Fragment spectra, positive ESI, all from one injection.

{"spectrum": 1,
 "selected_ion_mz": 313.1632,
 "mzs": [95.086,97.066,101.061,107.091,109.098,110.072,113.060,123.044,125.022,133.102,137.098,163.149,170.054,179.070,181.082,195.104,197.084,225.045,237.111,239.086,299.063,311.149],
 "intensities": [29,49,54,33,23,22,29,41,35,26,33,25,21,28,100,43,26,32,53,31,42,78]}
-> Fragments with one fitting formula: 163.149 C12H19+, 133.102 C10H13+, 113.060 C6H9O2+, 101.061 C5H9O2+, 95.086 C7H11+. Retention time: 9.1 min.

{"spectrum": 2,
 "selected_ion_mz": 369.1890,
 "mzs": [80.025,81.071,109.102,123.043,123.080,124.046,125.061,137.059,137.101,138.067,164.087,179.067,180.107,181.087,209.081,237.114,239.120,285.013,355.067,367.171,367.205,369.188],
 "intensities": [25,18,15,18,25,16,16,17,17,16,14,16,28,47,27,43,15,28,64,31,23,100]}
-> Fragments with one fitting formula: 109.102 C8H13+, 81.071 C6H9+. Retention time: 9.1 min.

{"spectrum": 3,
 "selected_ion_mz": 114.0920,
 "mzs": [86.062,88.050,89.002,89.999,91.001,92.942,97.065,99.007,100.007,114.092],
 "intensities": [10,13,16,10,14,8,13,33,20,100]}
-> Ion formula C6H12NO+; adduct and structure open. Retention time: 9.1 min.

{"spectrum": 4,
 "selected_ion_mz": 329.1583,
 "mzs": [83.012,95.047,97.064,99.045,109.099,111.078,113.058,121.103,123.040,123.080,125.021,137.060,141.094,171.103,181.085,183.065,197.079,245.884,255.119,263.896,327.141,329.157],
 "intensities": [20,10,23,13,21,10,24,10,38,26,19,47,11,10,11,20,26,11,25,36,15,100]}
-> Best ion formula, uncertain: C14H26NaO7+. Another ion of the same compound would help confirm this. Retention time: 9.1 min.
Assigned peaks: 329.157 = C14H26NaO7+ precursor | 255.119 = C11H20NaO5+ (loss of C3H6O2) | 197.079 = C8H14NaO4+ (loss of C6H12O3) | 137.060 = C8H9O2+ (loss of C6H17NaO5) | 125.021 = C4H6NaO3+ | 123.080 = C8H11O+ | 113.058 = C4H10NaO2+ | 111.078 = C5H12NaO+ | 99.045 = C5H7O2+ | 97.064 = C6H9O+ | 95.047 = C4H8NaO+ | 83.012 = C2H4NaO2+

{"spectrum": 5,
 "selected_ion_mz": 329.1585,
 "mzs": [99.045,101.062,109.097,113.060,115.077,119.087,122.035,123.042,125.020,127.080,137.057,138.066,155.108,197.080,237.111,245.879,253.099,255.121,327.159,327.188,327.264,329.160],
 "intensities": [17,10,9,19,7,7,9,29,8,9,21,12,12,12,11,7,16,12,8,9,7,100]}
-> Best ion formula, uncertain: C14H26NaO7+. Another ion of the same compound would help confirm this. Retention time: 9.1 min.
Assigned peaks: 329.160 = C14H26NaO7+ precursor | 255.121 = C11H20NaO5+ (loss of C3H6O2) | 197.080 = C8H14NaO4+ (loss of C6H12O3) | 137.057 = C6H10NaO2+ (loss of C8H16O5) | 125.020 = C4H6NaO3+ | 123.042 = C5H8NaO2+ | 113.060 = C6H9O2+ | 99.045 = C5H7O2+

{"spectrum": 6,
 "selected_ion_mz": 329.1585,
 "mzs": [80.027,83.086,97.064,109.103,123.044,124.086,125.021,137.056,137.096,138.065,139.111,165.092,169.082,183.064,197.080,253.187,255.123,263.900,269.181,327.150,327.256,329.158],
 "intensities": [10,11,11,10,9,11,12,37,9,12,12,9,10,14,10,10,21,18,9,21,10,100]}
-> Best ion formula, uncertain: C14H26NaO7+. Another ion of the same compound would help confirm this. Retention time: 9.2 min.

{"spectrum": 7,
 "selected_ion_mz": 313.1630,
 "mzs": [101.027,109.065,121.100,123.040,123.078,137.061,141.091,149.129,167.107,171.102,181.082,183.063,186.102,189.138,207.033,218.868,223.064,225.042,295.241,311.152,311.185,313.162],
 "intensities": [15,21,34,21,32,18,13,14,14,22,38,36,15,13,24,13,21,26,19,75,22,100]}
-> Fragments with one fitting formula: 149.129 C6H17N2O2+, 109.065 C7H9O+. Retention time: 9.2 min.

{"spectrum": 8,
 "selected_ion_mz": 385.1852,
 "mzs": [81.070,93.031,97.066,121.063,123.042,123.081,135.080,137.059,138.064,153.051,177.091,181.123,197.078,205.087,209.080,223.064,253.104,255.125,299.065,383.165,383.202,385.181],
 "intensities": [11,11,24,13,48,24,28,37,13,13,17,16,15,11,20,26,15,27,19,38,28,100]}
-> Fragments with one fitting formula: 123.081 C8H11O+, 81.070 C6H9+. Retention time: 9.2 min.

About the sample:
Organism: Eggerthella lenta
MS platform: maXis
Preparation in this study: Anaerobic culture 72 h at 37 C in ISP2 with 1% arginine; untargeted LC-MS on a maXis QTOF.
Setting: anaerobic, 37 C
Time: 72 h
Method: maXis
Medium: ISP2 with 1% arginine
Strain: MR1n12
Study: UCSF E lenta cultures of 30 isolates
Accession: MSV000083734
